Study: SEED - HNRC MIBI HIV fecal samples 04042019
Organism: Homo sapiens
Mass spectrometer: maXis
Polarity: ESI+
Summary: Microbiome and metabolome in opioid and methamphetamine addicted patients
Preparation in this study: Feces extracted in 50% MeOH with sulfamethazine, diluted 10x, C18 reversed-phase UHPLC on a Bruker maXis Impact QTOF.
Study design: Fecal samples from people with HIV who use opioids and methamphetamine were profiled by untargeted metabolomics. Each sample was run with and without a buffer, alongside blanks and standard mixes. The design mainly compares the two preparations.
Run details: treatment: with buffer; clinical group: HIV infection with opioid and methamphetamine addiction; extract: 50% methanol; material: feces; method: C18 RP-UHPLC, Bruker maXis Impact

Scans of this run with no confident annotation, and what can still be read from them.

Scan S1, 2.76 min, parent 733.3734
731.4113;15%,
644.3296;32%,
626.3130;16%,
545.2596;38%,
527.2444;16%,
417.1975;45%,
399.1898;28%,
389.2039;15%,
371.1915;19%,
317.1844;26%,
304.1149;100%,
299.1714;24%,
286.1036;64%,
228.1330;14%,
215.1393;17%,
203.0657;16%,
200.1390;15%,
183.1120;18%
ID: No formula scored well. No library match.

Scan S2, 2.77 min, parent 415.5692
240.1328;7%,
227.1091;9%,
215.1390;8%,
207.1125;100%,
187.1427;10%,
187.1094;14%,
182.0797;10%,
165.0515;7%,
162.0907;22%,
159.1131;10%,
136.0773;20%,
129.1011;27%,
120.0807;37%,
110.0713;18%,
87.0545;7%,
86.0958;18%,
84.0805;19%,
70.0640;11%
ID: Small ions: 120.0807 C8H10N+, 86.0958 C5H12N+, 84.0805 C5H10N+. Commonly read as 120.0807 (phenylalanine immonium), 86.0958 (leucine or isoleucine immonium), 84.0805 (lysine or pipecolate immonium), though other structures fit. No formula scored well. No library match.

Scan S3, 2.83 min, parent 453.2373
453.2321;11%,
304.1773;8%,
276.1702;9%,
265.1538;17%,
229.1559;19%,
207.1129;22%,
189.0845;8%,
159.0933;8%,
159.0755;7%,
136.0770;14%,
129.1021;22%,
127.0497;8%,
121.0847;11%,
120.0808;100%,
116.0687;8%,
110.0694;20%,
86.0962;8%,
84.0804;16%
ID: Small ions: 129.1021 C6H13N2O+, 120.0808 C8H10N+, 84.0804 C5H10N+. Commonly read as 120.0808 (phenylalanine immonium), 84.0804 (lysine or pipecolate immonium), though other structures fit. No formula scored well. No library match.

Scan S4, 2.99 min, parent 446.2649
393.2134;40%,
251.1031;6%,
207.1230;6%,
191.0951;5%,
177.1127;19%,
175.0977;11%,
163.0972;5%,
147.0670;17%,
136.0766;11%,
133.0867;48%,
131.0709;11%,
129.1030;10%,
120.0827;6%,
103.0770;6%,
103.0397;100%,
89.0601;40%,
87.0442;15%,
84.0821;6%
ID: Small ions: 89.0601 C4H9O2+, 87.0442 C4H7O2+. Commonly read as 89.0601 (polyethylene glycol unit), though other structures fit. No formula scored well. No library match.

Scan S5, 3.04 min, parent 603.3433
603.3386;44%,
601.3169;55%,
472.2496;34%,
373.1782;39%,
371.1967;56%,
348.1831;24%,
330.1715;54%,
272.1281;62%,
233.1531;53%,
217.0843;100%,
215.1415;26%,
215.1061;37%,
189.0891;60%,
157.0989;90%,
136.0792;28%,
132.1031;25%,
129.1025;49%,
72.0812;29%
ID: Small ions: 129.1025 C6H13N2O+, 72.0812 C4H10N+. No formula scored well. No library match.

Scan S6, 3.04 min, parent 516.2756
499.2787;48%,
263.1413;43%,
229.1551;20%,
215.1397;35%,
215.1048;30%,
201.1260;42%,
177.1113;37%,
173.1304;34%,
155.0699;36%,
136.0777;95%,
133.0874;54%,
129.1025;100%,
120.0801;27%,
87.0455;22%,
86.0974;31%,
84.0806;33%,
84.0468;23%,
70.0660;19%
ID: Small ions: 155.0699 C8H11O3+, 129.1025 C6H13N2O+, 84.0806 C5H10N+. Commonly read as 84.0806 (lysine or pipecolate immonium), though other structures fit. No formula scored well. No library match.

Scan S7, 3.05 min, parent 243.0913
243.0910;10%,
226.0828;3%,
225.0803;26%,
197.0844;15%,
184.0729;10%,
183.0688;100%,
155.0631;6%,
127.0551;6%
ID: Mass differences fit H2O to 225.0803, CH2O2 to 197.0844, C2H4O2 to 183.0688. Tentative formulas, best first: C9H15N4O2S+, score 0.28. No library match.

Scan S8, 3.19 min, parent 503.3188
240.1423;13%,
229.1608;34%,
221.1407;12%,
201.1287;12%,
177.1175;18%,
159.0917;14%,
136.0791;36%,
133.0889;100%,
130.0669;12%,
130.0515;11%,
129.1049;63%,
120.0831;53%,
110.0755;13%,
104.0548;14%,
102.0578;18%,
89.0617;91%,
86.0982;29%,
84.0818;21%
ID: No formula scored well. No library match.

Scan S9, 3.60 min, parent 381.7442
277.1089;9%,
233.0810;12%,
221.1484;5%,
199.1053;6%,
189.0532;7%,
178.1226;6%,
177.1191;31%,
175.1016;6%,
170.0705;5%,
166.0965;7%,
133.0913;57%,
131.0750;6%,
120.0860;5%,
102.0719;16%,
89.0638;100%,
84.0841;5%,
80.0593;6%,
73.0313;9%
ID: Small ions: 170.0705 C10H8N3+, 166.0965 C8H12N3O+. No formula scored well. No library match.

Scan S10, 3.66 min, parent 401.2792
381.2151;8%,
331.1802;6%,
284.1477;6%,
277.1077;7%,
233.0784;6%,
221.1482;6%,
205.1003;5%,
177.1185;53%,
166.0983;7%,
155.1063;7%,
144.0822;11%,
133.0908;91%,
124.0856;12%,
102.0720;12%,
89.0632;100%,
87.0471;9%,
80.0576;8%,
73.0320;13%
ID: Small ions: 155.1063 C9H15O2+, 124.0856 C6H10N3+. No formula scored well. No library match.

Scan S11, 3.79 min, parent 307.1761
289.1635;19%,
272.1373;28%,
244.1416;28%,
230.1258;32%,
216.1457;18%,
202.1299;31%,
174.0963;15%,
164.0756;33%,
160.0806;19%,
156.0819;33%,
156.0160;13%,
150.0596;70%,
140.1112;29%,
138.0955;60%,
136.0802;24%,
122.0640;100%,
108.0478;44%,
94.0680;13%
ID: Mass differences fit H2O to 289.1635, H2O + NH3 to 272.1373. Assigned ions: 289.1635 C15H21N4O2+, 272.1373 C15H18N3O2+. Best ion formula, uncertain: C15H23N4O3+. Much of the strong signal is not assigned to this ion.

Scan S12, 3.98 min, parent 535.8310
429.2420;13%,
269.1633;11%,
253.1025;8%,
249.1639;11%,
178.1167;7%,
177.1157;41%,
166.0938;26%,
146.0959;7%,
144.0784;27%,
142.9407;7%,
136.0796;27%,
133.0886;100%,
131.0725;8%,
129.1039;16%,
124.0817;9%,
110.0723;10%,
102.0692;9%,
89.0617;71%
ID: Small ions: 146.0959 C10H12N+. No formula scored well. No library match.

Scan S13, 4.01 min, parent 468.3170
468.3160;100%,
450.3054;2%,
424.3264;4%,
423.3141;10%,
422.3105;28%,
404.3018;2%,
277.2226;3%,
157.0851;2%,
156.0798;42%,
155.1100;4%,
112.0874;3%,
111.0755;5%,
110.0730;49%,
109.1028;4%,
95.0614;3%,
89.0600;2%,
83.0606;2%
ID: Mass differences fit CH2O2 to 422.3105. Small ions: 156.0798 C11H10N+. No formula scored well. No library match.

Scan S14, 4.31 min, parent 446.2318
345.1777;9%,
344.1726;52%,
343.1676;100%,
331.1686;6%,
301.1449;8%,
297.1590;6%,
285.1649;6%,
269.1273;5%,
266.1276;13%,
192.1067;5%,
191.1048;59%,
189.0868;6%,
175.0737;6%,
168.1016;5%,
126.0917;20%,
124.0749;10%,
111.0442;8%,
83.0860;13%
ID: Small ions: 168.1016 C9H14NO2+, 111.0442 C6H7O2+. No formula scored well. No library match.

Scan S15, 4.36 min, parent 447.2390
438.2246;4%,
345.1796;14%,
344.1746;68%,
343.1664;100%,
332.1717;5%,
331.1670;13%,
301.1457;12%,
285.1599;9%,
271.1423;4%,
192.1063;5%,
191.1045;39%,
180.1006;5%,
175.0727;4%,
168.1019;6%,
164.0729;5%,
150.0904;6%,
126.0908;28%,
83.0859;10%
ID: Small ions: 168.1019 C9H14NO2+, 126.0908 C7H12NO+, 83.0859 C6H11+. No formula scored well. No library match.

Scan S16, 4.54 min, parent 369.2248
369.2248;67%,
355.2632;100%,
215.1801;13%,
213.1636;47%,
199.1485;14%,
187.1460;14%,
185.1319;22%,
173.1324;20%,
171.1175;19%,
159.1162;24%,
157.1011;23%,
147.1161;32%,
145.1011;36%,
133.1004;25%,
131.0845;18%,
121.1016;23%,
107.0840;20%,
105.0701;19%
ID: Best ion formula, uncertain: C18H34NaO6+. The call may need more than this one scan. (p = 0.54).
Chance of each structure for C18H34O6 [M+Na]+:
  Phloionic acid, O=C(O)CCCCCCCC(O)C(O)CCCCCCCC(=O)O 13%
  other 87%

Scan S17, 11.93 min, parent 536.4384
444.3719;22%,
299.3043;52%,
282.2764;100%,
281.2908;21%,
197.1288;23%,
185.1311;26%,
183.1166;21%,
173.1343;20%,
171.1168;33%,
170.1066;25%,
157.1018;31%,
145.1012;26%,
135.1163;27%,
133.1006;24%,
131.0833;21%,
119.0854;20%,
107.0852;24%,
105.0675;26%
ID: Small ions: 171.1168 C13H15+, 145.1012 C11H13+, 135.1163 C10H15+. No formula scored well. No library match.
